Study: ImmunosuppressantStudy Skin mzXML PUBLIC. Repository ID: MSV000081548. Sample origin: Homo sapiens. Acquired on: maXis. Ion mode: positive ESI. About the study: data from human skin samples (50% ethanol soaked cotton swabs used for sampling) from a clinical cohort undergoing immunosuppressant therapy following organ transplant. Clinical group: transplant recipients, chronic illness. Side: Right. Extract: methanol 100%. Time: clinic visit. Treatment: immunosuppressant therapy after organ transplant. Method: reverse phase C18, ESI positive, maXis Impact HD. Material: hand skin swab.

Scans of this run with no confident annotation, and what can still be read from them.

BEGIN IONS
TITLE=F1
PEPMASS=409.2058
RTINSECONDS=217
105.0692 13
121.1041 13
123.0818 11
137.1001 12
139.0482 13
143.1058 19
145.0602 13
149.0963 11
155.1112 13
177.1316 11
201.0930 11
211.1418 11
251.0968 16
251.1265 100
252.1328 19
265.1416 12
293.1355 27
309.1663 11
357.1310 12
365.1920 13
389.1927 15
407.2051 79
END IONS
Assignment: By mass alone: 145.0602 C5H9N2O3+, 105.0692 C8H9+. Formula: undetermined. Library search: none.

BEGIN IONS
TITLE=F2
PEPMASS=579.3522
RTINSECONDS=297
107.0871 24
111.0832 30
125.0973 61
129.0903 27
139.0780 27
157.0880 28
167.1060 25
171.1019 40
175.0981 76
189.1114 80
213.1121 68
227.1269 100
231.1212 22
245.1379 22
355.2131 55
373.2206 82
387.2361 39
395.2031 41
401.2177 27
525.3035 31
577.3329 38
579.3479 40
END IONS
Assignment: Ion formula probably C28H52NO11+. The selected precursor is its M+1 isotope peak.

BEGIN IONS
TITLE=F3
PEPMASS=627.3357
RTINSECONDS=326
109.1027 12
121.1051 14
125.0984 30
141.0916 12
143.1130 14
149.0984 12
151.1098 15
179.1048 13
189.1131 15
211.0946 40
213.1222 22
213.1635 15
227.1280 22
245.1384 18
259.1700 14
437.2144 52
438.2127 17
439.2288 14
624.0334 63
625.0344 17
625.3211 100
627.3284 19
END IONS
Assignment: By mass alone: 141.0916 C8H13O2+. Formula: undetermined. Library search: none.
